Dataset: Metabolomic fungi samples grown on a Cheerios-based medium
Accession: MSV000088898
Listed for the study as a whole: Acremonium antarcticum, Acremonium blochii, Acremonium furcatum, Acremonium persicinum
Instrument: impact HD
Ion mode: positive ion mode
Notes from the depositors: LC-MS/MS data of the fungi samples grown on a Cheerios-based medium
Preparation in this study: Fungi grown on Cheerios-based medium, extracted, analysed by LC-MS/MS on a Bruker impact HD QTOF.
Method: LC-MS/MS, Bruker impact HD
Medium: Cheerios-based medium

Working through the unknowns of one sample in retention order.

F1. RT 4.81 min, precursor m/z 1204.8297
strong (>30%): 1204.827 [precursor]
medium (5-30%): 222.148 [C13H20NO2+] 631.406 632.413 649.422 650.415 762.502 875.586 960.644
weak (<5%): 546.353
Result: Composition C61H110N11O13+; not identified further.

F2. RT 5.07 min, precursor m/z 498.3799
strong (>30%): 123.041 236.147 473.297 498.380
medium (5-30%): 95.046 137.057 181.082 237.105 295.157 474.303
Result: Tentative composition C28H52NO6+. Much of the strong signal is not assigned to this ion.

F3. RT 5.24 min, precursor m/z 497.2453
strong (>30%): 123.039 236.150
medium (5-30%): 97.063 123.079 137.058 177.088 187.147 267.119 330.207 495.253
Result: No confident match or formula.

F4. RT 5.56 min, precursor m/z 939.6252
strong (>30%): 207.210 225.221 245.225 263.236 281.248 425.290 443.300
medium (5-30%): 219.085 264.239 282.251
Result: Unassigned.

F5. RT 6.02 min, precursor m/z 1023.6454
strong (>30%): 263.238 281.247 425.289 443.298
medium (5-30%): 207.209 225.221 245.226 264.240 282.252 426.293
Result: Unassigned.

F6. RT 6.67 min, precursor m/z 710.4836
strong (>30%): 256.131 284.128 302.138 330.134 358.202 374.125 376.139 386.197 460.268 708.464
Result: Ranked ion formulas (unconfirmed): C39H68NO10+ (96% of fragment height).

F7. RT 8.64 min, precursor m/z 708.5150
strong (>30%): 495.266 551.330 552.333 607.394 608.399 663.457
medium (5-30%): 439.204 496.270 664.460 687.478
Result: Mass differences fit C2H7N to 663.457.
